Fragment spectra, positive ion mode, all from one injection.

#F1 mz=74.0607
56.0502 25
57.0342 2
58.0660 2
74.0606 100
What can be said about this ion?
Composition C3H8NO+; not identified further. Confidence 0.92. RT = 718 s.
Annotated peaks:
- m/z 74.0606 C3H8NO+ precursor
- m/z 57.0342 C3H5O+
- m/z 56.0502 C3H6N+
Ranked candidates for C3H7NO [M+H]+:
- N-Methylacetamide, CNC(C)=O: 17%
- Acetone oxime, CC(C)=NO: 7%
- 3-methylaziridin-2-ol, CC1NC1O: 4%
- Oxazolidine, C1COCN1: 3%
- none of these: 69%

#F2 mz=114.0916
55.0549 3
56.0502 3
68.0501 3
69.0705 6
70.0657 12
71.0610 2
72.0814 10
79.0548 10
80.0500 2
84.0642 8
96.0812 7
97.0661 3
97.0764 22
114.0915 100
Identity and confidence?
Composition C6H12NO+; not identified further. Confidence 1.00. RT = 718 s.
Annotated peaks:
- m/z 114.0915 C6H12NO+ precursor
- m/z 96.0812 C6H10N+
- m/z 80.0500 C5H6N+
- m/z 79.0548 C6H7+
- m/z 72.0814 C4H10N+
- m/z 70.0657 C4H8N+
- m/z 69.0705 C5H9+
- m/z 68.0501 C4H6N+
- m/z 56.0502 C3H6N+
- m/z 55.0549 C4H7+

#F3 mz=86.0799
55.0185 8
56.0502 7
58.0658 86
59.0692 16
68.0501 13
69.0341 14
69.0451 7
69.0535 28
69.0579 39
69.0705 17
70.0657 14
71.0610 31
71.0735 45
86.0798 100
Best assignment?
Losses from the precursor: NH3 to 69.0535. No confident formula. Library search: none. RT = 719 s

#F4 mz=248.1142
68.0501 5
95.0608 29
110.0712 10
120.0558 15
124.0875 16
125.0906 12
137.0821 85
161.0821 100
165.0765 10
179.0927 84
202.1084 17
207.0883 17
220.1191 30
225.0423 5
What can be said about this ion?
Ion formula probably C11H14N5O2+. Confidence 0.61. RT = 719 s.
Annotated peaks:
- m/z 220.1191 C10H14N5O+
- m/z 207.0883 C9H11N4O2+
- m/z 202.1084 C10H12N5+
- m/z 179.0927 C8H11N4O+
- m/z 161.0821 C8H9N4+
- m/z 137.0821 C6H9N4+
- m/z 124.0875 C6H10N3+
- m/z 120.0558 C6H6N3+
- m/z 110.0712 C5H8N3+
- m/z 95.0608 C5H7N2+
- m/z 68.0501 C4H6N+

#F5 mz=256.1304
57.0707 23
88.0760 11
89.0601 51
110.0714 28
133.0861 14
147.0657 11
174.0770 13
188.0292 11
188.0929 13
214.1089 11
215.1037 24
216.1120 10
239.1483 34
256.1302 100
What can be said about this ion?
Ion formula probably C12H14N7+. This scan alone may not settle the call. Confidence 0.76. RT = 719 s.
Annotated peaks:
- m/z 256.1302 C12H14N7+ precursor
- m/z 216.1120 C10H12N6+•
- m/z 215.1037 C10H11N6+
- m/z 214.1089 C11H12N5+
- m/z 188.0929 C9H10N5+
- m/z 174.0770 C8H8N5+
- m/z 110.0714 C5H8N3+
- m/z 57.0707 C4H9+

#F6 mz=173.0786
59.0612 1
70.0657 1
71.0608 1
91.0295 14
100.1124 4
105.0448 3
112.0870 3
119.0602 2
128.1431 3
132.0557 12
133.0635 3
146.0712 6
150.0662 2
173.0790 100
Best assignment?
Low-mass fragments fit 119.0602 C7H7N2+, 112.0870 C5H10N3+, 105.0448 C6H5N2+, 91.0295 C5H3N2+, 70.0657 C4H8N+. No confident formula. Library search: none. RT = 721 s

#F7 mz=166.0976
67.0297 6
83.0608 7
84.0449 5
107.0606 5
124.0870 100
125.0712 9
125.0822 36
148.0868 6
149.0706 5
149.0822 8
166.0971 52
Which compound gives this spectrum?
C8H12N3O+; most likely C8H11N3O as [M+H]+. No structure assigned. Confidence 0.88. RT = 722 s.
Annotated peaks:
- m/z 166.0971 C8H12N3O+ precursor
- m/z 149.0706 C8H9N2O+
- m/z 148.0868 C8H10N3+
- m/z 125.0712 C6H9N2O+
- m/z 124.0870 C6H10N3+
- m/z 107.0606 C6H7N2+
- m/z 84.0449 C4H6NO+
- m/z 83.0608 C4H7N2+
- m/z 67.0297 C3H3N2+
Ranked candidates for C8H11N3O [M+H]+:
- N-(2,5-dimethylpyrimidin-4-yl)acetamide, CC(=O)Nc1nc(C)ncc1C (in silico): 9%
- CC(=O)Nc1cnc(C)nc1C (in silico): 4%
- CC(=O)Nc1nc(C)cnc1C (in silico): 4%
- none of these: 83%

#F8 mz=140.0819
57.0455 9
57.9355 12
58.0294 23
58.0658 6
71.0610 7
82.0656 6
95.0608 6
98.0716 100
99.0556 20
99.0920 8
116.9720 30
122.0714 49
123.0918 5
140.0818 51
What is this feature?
C6H10N3O+; most likely C6H9N3O as [M+H]+. No structure assigned. Confidence 0.85. RT = 722 s.
Annotated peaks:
- m/z 140.0818 C6H10N3O+ precursor
- m/z 122.0714 C6H8N3+
- m/z 99.0556 C4H7N2O+
- m/z 98.0716 C4H8N3+
- m/z 95.0608 C5H7N2+
- m/z 82.0656 C5H8N+
- m/z 71.0610 C3H7N2+
- m/z 58.0658 C3H8N+
- m/z 58.0294 C2H4NO+
- m/z 57.0455 C2H5N2+

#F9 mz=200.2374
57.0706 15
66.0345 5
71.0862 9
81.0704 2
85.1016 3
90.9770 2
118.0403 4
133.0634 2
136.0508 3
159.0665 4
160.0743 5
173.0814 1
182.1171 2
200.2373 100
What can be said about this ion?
Composition C13H30N+; not identified further. RT = 723 s

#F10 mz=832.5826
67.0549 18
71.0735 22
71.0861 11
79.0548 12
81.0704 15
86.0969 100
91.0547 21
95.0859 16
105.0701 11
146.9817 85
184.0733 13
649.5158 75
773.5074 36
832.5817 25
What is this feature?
C46H84NNaO8P+; most likely C46H84NO8P as [M+Na]+. No structure assigned. Likely class: Glycerophospholipids. Confidence 0.84. RT = 723 s.
Annotated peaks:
- m/z 832.5817 C46H84NNaO8P+ precursor
- m/z 773.5074 C43H75NaO8P+
- m/z 146.9817 C2H5NaO4P+
- m/z 105.0701 C8H9+
- m/z 95.0859 C7H11+
- m/z 91.0547 C7H7+
- m/z 86.0969 C5H12N+
- m/z 81.0704 C6H9+
- m/z 79.0548 C6H7+
- m/z 71.0861 C5H11+
- m/z 67.0549 C5H7+

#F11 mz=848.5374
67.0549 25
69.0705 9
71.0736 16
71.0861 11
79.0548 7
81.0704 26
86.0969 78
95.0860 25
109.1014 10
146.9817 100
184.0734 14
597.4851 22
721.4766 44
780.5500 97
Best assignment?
Low-mass fragments fit 109.1014 C8H13+, 95.0860 C7H11+, 86.0969 C5H12N+, 81.0704 C6H9+, 79.0548 C6H7+, 71.0861 C5H11+, 69.0705 C5H9+, 67.0549 C5H7+. No confident formula. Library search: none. RT = 725 s

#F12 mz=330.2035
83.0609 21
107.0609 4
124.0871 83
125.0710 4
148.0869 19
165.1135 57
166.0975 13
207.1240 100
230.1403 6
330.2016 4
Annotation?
Low-mass fragments fit 166.0975 C8H12N3O+, 124.0871 C6H10N3+, 83.0609 C4H7N2+. Ranked ion formulas (unconfirmed): C16H24N7O+, score 0.13. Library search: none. RT = 726 s

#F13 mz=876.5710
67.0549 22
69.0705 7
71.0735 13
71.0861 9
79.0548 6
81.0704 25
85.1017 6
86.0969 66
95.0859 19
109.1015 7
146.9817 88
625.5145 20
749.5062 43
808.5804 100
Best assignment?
Low-mass fragments fit 109.1015 C8H13+, 95.0859 C7H11+, 86.0969 C5H12N+, 85.1017 C6H13+, 81.0704 C6H9+, 79.0548 C6H7+, 71.0861 C5H11+, 69.0705 C5H9+, 67.0549 C5H7+. No confident formula. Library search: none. RT = 726 s

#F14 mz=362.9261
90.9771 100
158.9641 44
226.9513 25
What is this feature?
Reads as inorganic or metal-containing ion. Confidence 0.80. RT = 726 s

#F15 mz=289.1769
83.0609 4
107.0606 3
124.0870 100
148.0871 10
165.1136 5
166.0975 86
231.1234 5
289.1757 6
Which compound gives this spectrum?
C14H21N6O+; most likely C14H20N6O as [M+H]+. No structure assigned. This scan alone may not settle the call. Confidence 0.82. RT = 726 s.
Annotated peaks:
- m/z 289.1757 C14H21N6O+ precursor
- m/z 166.0975 C8H12N3O+
- m/z 165.1136 C8H13N4+
- m/z 148.0871 C8H10N3+
- m/z 124.0870 C6H10N3+
- m/z 83.0609 C4H7N2+

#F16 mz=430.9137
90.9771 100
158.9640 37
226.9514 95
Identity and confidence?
Reads as inorganic or metal-containing ion. Confidence 0.80. RT = 726 s

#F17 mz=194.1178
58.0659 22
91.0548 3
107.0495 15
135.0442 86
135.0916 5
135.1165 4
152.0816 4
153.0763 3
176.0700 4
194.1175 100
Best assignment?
Tentatively (4-carboxyphenyl)methyl-trimethylazanium, C[N+](C)(C)Cc1ccc(C(=O)O)cc1 or a related isomer (C11H16NO2, [M]+). Confidence 0.52. RT = 727 s.
Annotated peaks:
- m/z 194.1175 C11H16NO2+ precursor
- m/z 135.1165 C10H15+
- m/z 135.0442 C8H7O2+
- m/z 107.0495 C7H7O+
- m/z 58.0659 C3H8N+
Ranked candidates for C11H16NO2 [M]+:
- (4-carboxyphenyl)methyl-trimethylazanium, C[N+](C)(C)Cc1ccc(C(=O)O)cc1: 34%
- (3-carboxyphenyl)methyl-trimethylazanium, C[N+](C)(C)Cc1cccc(C(=O)O)c1: 6%
- none of these: 60%

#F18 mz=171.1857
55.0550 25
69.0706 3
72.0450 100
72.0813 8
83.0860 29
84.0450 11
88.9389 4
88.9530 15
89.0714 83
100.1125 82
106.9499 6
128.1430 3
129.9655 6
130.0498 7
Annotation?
Composition C10H23N2+; not identified further. This scan alone may not settle the call. RT = 727 s

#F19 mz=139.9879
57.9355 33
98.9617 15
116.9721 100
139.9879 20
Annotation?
Reads as inorganic or metal-containing ion. Confidence 0.80. RT = 728 s

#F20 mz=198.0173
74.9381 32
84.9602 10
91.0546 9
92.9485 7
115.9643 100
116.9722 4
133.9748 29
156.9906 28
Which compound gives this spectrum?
Reads as inorganic or metal-containing ion. Confidence 0.80. RT = 728 s

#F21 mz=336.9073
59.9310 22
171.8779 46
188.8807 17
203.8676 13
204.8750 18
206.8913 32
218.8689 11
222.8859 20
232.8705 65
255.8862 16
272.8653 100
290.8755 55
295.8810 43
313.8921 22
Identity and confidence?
Reads as inorganic or metal-containing ion. Confidence 0.80. RT = 729 s

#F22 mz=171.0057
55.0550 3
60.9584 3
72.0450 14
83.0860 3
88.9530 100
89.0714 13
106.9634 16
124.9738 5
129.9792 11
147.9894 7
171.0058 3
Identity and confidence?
No confident formula. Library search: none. RT = 730 s

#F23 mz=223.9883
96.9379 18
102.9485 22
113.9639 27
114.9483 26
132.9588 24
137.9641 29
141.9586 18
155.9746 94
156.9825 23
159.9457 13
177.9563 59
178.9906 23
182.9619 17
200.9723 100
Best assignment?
Reads as inorganic or metal-containing ion. Confidence 0.80. RT = 731 s

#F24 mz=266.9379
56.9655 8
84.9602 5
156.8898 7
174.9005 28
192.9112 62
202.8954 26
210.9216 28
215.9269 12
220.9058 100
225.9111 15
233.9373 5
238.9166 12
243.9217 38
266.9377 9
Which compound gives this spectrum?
Reads as inorganic or metal-containing ion. Confidence 0.80. RT = 731 s

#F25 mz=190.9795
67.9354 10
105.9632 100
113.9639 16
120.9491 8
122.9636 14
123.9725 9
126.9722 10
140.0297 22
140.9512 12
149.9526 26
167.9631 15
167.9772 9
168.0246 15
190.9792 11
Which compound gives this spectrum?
Reads as inorganic or metal-containing ion. This scan alone may not settle the call. Confidence 0.78. RT = 731 s

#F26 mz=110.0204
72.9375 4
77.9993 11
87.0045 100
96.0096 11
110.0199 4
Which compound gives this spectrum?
Probably not a sample metabolite as such: magnesium adduct ion, MgC2H4N3O+. This scan alone may not settle the call. Confidence 0.90. RT = 731 s

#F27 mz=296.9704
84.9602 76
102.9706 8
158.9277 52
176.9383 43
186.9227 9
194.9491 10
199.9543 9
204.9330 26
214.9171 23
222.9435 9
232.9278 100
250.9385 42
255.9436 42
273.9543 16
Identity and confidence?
Reads as inorganic or metal-containing ion. Confidence 0.80. RT = 731 s

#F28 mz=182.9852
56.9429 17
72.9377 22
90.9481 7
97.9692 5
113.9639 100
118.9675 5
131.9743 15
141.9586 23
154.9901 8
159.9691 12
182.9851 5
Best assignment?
Reads as inorganic or metal-containing ion. Confidence 0.80. RT = 732 s

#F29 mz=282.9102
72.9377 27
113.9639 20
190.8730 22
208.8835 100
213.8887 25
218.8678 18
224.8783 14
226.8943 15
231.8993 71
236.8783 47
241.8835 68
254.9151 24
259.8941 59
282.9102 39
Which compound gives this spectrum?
Reads as inorganic or metal-containing ion. Confidence 0.80. RT = 733 s

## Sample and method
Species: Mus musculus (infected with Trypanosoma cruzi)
Instrument: Q Exactive
Method: polar C18, positive mode, Q Exactive
Latitude and longitude as deposited: 35.19 N, 97.44 W
Material: blood plasma
Health: acute Chagas disease
Treatment: vehicle
Extract: methanol (100%)
Project: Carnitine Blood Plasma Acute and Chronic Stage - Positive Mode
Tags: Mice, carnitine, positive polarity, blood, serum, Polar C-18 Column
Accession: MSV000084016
